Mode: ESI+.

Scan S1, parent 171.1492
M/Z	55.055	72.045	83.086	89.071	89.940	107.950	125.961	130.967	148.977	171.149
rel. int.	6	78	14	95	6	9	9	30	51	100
ann	C4H7+ (C5H12N2O lost)	C3H6NO+ (C6H13N lost)	C6H11+ (C3H8N2O lost)	C3H9N2O+ (C6H10 lost)	-	-	-	-	-	C9H19N2O+ precursor
ID: [M+H]+ of C9H18N2O; a weak lead is 3-Cyclohexyl-1,1-dimethylurea, CN(C)C(=O)NC1CCCCC1 or something close to it. Confidence 0.65. Eluted at 3 s.
Candidates for C9H18N2O [M+H]+, with the chance of each: 3-Cyclohexyl-1,1-dimethylurea, CN(C)C(=O)NC1CCCCC1 35%; none of these 65%

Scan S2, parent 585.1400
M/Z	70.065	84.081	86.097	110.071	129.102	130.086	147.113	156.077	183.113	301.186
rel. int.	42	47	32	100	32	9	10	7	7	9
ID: Small ions: 147.113 C6H15N2O2+, 130.086 C6H12NO2+, 129.102 C6H13N2O+, 110.071 C5H8N3+, 86.097 C5H12N+, 84.081 C5H10N+, 70.065 C4H8N+. Eluted at 18 s.

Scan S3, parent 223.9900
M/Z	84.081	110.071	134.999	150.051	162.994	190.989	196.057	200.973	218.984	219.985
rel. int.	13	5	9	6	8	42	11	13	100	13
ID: Reads as metal adduct ion. Confidence 0.58. Eluted at 13 s.

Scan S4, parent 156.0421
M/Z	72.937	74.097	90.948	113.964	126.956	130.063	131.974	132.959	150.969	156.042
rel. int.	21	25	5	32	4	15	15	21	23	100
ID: Reads as inorganic or metal-containing ion. A better scan would help confirm this. Confidence 0.78. Eluted at 4 s.

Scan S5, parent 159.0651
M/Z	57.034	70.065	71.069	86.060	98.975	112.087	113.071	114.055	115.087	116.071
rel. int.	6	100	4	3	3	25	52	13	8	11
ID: Small ions: 114.055 C5H8NO2+, 113.071 C5H9N2O+, 57.034 C3H5O+. Eluted at 13 s.

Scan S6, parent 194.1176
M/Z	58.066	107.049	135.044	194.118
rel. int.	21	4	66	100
ann	C3H8N+ (C8H8O2 lost)	C7H7O+ (C4H9NO lost)	C8H7O2+ (C3H9N lost)	C11H16NO2+ precursor
ID: [M]+ of C11H16NO2; best candidate, uncertain: (4-carboxyphenyl)methyl-trimethylazanium, C[N+](C)(C)Cc1ccc(C(=O)O)cc1. Confidence 0.58. Eluted at 2 s.
Candidates for C11H16NO2 [M]+, with the chance of each: (4-carboxyphenyl)methyl-trimethylazanium, C[N+](C)(C)Cc1ccc(C(=O)O)cc1 58%; (3-carboxyphenyl)methyl-trimethylazanium, C[N+](C)(C)Cc1cccc(C(=O)O)c1 6%; none of these 36%

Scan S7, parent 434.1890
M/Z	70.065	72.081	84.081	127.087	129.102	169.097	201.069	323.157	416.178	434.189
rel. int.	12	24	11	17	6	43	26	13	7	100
ann	C4H8N+	C4H10N+	C5H10N+	C6H11N2O+	C6H13N2O+	C8H13N2O2+	-	C12H27N4O2S2+ (C5H5NO2 lost)	C17H30N5O3S2+ (H2O lost)	C17H32N5O4S2+ precursor
ID: Ion C17H32N5O4S2+, likely [M+H]+ of C17H31N5O4S2; structure open. Class: Carboxylic acids and derivatives. Confidence 0.86. Eluted at 18 s.

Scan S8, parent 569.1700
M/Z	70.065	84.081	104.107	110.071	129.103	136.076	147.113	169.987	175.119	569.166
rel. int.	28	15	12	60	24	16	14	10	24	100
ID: Small ions: 147.113 C6H15N2O2+, 136.076 C8H10NO+, 129.103 C6H13N2O+, 110.071 C5H8N3+, 104.107 C5H14NO+, 84.081 C5H10N+, 70.065 C4H8N+. Eluted at 17 s.

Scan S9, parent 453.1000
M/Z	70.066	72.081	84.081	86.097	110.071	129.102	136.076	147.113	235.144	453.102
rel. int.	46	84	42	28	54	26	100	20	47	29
ann	C4H8N+	C4H10N+	C5H10N+	C5H12N+	-	C6H13N2O+	C8H10NO+	C6H15N2O2+	-	C10H28N2NaO12P2+ precursor
ID: [2M+Na]+ of C5H14NO6P; best candidate, uncertain: glycerol-3-phosphoethanolamine, NCCOP(=O)(O)OCC(O)CO. This ion alone may not settle the call. Confidence 0.68. Eluted at 17 s.

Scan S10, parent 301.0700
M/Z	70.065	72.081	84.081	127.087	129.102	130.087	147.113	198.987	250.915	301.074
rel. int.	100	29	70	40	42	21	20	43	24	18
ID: Small ions: 147.113 C6H15N2O2+, 130.087 C6H12NO2+, 129.102 C6H13N2O+, 127.087 C6H11N2O+, 84.081 C5H10N+, 72.081 C4H10N+, 70.065 C4H8N+. Eluted at 14 s.

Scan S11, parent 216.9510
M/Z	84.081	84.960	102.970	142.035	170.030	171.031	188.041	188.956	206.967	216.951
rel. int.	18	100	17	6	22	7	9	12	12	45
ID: Reads as inorganic or metal-containing ion. A better scan would help confirm this. Confidence 0.78. Eluted at 13 s.

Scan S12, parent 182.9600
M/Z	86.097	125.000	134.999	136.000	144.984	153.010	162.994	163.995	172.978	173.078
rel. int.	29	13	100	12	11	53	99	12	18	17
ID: No annotation. Eluted at 13 s.

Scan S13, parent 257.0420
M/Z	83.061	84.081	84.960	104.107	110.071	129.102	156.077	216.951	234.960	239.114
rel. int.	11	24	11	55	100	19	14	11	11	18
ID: Small ions: 156.077 C6H10N3O2+, 110.071 C5H8N3+, 83.061 C4H7N2+. Eluted at 13 s.

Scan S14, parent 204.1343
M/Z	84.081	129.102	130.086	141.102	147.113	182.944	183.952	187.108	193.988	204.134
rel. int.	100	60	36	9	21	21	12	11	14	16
ann	C5H10N+ (C3H8N2O3 lost)	C6H13N2O+ (C2H5NO2 lost)	C6H12NO2+ (C2H6N2O lost)	C7H13N2O+ (CH5NO2 lost)	C6H15N2O2+ (C2H3NO lost)	-	-	C8H15N2O3+ (NH3 lost)	-	C8H18N3O3+ precursor
ID: [M+H]+ of C8H17N3O3; probably GK dipeptide, NCCCCC(NC(=O)CN)C(=O)O or a near isomer. Class: Carboxylic acids and derivatives. Confidence 0.74. Eluted at 12 s.
Candidates for C8H17N3O3 [M+H]+, with the chance of each: GK dipeptide, NCCCCC(NC(=O)CN)C(=O)O 74%; none of these 26%

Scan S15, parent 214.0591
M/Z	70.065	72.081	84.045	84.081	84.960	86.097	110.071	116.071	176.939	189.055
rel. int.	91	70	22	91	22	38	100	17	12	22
ann	C4H8N+ (C2H5KN2O3 lost)	C4H10N+ (C2H3KN2O3 lost)	C4H6NO+ (C2H7KN2O2 lost)	C5H10N+ (CH3KN2O3 lost)	-	C5H12N+ (CHKN2O3 lost)	C5H8N3+ (CH5KO3 lost)	C5H10NO2+ (CH3KN2O lost)	-	-
ID: [M+K]+ of C6H13N3O3; best candidate, uncertain: Citrulline, NC(=O)NCCCC(N)C(=O)O. Confidence 0.55. Eluted at 16 s.
Candidates for C6H13N3O3 [M+K]+, with the chance of each: Citrulline, NC(=O)NCCCC(N)C(=O)O 55%; none of these 45%

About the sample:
Organism: Mus musculus
MS platform: Q Exactive
Run details: method: reverse phase C18, positive ESI, Q Exactive; extract: methanol-water (1:1); material: caecum
Data set: ABX 3D Mouse Plates 1-16
